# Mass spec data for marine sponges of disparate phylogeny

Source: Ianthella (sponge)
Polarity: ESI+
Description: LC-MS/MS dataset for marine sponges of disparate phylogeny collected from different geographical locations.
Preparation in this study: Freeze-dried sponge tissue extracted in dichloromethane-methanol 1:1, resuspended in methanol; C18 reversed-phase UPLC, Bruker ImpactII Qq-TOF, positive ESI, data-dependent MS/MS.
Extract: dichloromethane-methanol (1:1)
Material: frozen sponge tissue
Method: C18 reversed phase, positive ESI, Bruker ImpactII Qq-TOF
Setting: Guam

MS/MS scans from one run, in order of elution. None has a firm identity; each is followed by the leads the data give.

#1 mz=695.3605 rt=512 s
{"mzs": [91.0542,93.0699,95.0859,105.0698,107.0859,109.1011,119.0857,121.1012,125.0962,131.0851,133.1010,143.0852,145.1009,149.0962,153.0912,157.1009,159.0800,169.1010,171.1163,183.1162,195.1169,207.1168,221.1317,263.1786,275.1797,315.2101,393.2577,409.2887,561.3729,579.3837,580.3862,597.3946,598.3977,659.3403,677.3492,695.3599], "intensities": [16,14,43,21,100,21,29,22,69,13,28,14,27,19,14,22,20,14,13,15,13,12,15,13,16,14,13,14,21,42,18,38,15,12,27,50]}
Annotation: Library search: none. No formula scored well. Mass differences fit H2O to 677.3492, 2 H2O to 659.3403. By mass alone: 171.1163 C13H15+, 169.1010 C13H13+, 157.1009 C12H13+, 145.1009 C11H13+, 143.0852 C11H11+, 133.1010 C10H13+, 131.0851 C10H11+, 121.1012 C9H13+, 119.0857 C9H11+, 109.1011 C8H13+, 107.0859 C8H11+, 105.0698 C8H9+, 95.0859 C7H11+, 93.0699 C7H9+, 91.0542 C7H7+. Possible markers: 91.0542 (benzyl or tropylium).

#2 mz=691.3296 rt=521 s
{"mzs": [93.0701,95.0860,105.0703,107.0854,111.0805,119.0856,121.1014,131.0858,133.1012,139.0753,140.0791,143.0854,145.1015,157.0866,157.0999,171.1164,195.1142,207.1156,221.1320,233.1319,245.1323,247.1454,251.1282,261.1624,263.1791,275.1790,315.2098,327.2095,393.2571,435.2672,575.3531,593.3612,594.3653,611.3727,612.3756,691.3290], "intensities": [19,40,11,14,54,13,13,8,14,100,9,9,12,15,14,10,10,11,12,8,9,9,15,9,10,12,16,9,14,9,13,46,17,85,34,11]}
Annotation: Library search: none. No formula scored well. Mass differences fit SO3 to 611.3727. By mass alone: 171.1164 C13H15+, 157.0866 C8H13O3+, 145.1015 C11H13+, 143.0854 C11H11+, 133.1012 C10H13+, 131.0858 C10H11+, 121.1014 C9H13+, 119.0856 C9H11+, 107.0854 C8H11+, 105.0703 C8H9+, 95.0860 C7H11+, 93.0701 C7H9+.

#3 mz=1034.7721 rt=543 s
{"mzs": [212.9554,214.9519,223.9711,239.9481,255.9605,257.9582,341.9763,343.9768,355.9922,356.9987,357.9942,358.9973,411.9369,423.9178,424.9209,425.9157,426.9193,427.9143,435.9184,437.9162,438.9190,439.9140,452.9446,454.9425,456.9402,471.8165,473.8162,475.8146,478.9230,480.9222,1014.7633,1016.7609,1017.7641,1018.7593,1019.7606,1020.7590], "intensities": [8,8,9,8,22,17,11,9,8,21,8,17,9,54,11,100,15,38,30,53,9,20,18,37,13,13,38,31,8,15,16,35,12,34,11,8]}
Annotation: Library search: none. No formula scored well. Mass differences fit H2O to 1016.7609, HF to 1014.7633.

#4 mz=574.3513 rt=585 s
{"mzs": [86.0971,104.1072,105.1112,125.0002,184.0733,185.0760,574.3490], "intensities": [11,48,3,12,100,6,66], "ann": ["C5H12N+","C5H14NO+","","C2H6O4P+","C5H15NO4P+","","C29H53NO8P+ (precursor)"]}
Annotation: Best ion formula, uncertain: C29H53NO8P+.

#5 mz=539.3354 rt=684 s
{"mzs": [69.0704,83.0861,95.0860,97.1014,98.9845,104.1076,109.1015,111.1175,123.1172,149.1327,155.0105,173.0209,184.0731,229.0468,247.0577,367.3203,368.3241,369.3271,503.3138,521.3237,536.3696], "intensities": [4,5,5,5,24,6,5,4,3,7,9,12,15,7,16,100,25,3,5,5,6], "ann": ["C5H9+","C6H11+","C7H11+","C7H13+","H4O4P+","","C8H13+","","","C11H17+","C3H8O5P+","C3H10O6P+","C9H12O4+•","C6H14O7P+","C6H16O8P+","C23H43O3+","","","C26H48O7P+ (2 H2O lost)","C26H50O8P+ (H2O lost)",""]}
Annotation: Tentatively the lipid LPG 20:1 (C26H51O9P, [M+H]+). Estimated probability 0.62.

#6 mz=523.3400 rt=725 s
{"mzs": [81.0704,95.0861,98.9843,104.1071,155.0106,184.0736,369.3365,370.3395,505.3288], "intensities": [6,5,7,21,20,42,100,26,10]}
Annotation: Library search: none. No formula scored well. Mass differences fit H2O to 505.3288. By mass alone: 104.1071 C5H14NO+, 95.0861 C7H11+, 81.0704 C6H9+. Possible markers: 104.1071 (choline).

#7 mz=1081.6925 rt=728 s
{"mzs": [247.0576,369.3370,370.3401,371.3434,505.3299,523.3398,524.3444,541.3508,542.3547], "intensities": [6,100,25,3,3,19,5,37,10], "ann": ["C6H16O8P+","C23H45O3+","","","","","","",""]}
Annotation: Probably LPG 20:0, C26H53O9P, as [2M+H]+. This ion alone may not settle the call. Estimated probability 0.72.

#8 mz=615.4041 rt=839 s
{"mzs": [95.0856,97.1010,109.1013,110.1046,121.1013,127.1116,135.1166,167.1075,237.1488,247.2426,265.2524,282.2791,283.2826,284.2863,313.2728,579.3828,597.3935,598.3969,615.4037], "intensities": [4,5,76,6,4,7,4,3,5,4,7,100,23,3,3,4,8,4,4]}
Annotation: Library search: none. Tentative formulas, best first: C32H59N2O7S+ (81% of fragment height); C35H55N2O7+ (85% of fragment height). If right, neutral C32H58N2O7S, [M+H]+. If C32H59N2O7S+: fragments: 597.3935 C32H57N2O6S+, 282.2791 C18H36NO+, 265.2524 C18H33O+, 237.1488 C14H21O3+, 127.1116 C8H15O+, 121.1013 C9H13+, 109.1013 C8H13+, 97.1010 C7H13+.

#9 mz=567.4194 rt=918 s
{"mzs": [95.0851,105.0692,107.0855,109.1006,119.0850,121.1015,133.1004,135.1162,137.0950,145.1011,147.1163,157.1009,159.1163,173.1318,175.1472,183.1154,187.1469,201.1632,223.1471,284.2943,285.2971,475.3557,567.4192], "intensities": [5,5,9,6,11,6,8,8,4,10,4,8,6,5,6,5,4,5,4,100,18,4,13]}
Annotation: Best ion formula, uncertain: C40H55O2+. Much of the strong signal is not assigned to this ion.

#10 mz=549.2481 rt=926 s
{"mzs": [421.2387,448.2262,449.2311,462.2417,465.2292,475.2488,476.2211,477.2652,478.2686,479.2715,488.2226,490.2357,493.2240,494.2273,503.2447,504.2491,505.2592,506.2628,521.2552,522.2589,531.2398,532.2422,547.2344,549.2499], "intensities": [2,6,3,2,1,1,1,36,13,2,1,1,6,2,22,11,16,5,4,1,3,1,2,100], "ann": ["","","","","","","","C31H33N4O+ (C2O3 lost)","","","","","C30H29N4O3+ (C3H4O lost)","","C32H31N4O2+ (CH2O2 lost)","","C32H33N4O2+ (CO2 lost)","","C32H33N4O3+ (CO lost)","","C33H31N4O3+ (H2O lost)","","","C33H33N4O4+ (precursor)"]}
Annotation: Ion C33H33N4O4+, likely [M+H]+ of C33H32N4O4; structure open. Likely class: Tetrapyrroles and derivatives. Estimated probability 0.81.
Structure candidates for C33H32N4O4 [M+H]+, most likely first: C=Cc1c(C)c2cc3nc4c5c6nc(cc7[nH]c(cc1[nH]2)c(C)c7CC)C(C)=C6C(=O)OC5(O)C(=O)CCC4C3C: 0.10 | C=CC1=C(C)c2cc3[nH]c(c4c5[nH]c(cc6nc(cc1n2)C(C)=C6CC)c(C)c5C(=O)OC4=O)C(CCC=O)C3C (in silico): 0.09 | other: 0.81

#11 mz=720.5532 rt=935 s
{"mzs": [86.0966,95.0862,97.1009,109.1001,123.1168,124.9999,184.0728,185.0765,267.2679,341.3053,342.3078,359.3156,360.3188,550.5548,551.5451,579.5360,718.5372,720.5533], "intensities": [4,6,5,6,3,3,100,7,15,34,10,28,9,5,4,7,5,22], "ann": ["C5H12N+","C7H11+","C7H13+","","","","C5H15NO4P+","","C18H35O+","C21H41O3+","","C21H43O4+","","C36H72NO2+","","C37H71O4+","","C39H79NO8P+ (precursor)"]}
Annotation: Ion formula C39H79NO8P+; adduct and structure open. Likely class: Glycerophospholipids. This scan alone may not settle the call. Estimated probability 0.92.

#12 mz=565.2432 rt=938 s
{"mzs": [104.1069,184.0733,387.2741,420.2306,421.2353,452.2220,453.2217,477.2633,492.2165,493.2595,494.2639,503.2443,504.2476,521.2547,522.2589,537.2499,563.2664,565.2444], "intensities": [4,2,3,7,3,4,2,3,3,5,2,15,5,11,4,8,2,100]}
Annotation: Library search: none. No formula scored well. Mass differences fit CO to 537.2499, CO2 to 521.2547. By mass alone: 104.1069 C5H14NO+. Possible markers: 104.1069 (choline).

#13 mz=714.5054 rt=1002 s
{"mzs": [124.9998,168.0782,184.0728,185.0762,714.5070], "intensities": [4,27,100,5,19], "ann": ["","C5H15NO3P+","C5H15NO4P+","","C39H73NO8P+ (precursor)"]}
Annotation: Best ion formula, uncertain: C39H73NO8P+. Likely class: Glycerophospholipids. Estimated probability 0.88.

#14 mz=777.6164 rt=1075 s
{"mzs": [124.9993,126.0546,138.0547,144.0649,168.0652,184.0728,185.0763,186.0760,204.0862,205.0897,572.5243,774.5959,775.6022,777.6192], "intensities": [3,7,14,4,8,100,8,9,39,4,7,6,3,5], "ann": ["","C6H8NO2+","C7H8NO2+","","C8H10NO3+","C5H15NO4P+","","","C8H14NO5+","","C34H70NO5+","","","C42H86N2O8P+ (precursor)"]}
Annotation: Best ion formula, uncertain: C42H86N2O8P+. This ion alone may not settle the call. Estimated probability 0.62.

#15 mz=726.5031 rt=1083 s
{"mzs": [86.0964,95.0850,104.1067,146.9815,184.0725,185.0754,211.2057,237.2208,521.4565,522.4606,543.4388,544.4421,724.5719,726.5042], "intensities": [15,6,9,89,64,5,5,5,15,6,9,4,12,100], "ann": ["C5H12N+","C7H11+","C5H14NO+","","C9H12O4+•","","C14H27O+","C16H29O+","C33H61O4+","","C35H59O4+","","","C40H73NO8P+ (precursor)"]}
Annotation: Best ion formula, uncertain: C40H73NO8P+. This scan alone may not settle the call. Estimated probability 0.65.

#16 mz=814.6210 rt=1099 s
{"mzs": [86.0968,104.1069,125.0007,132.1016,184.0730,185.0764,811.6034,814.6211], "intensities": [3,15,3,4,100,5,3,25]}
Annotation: Tentatively the lipid PC 38:3 (C46H86NO8P, [M+H]+). What was isolated is the M+2 isotope of that ion. Estimated probability 0.57.
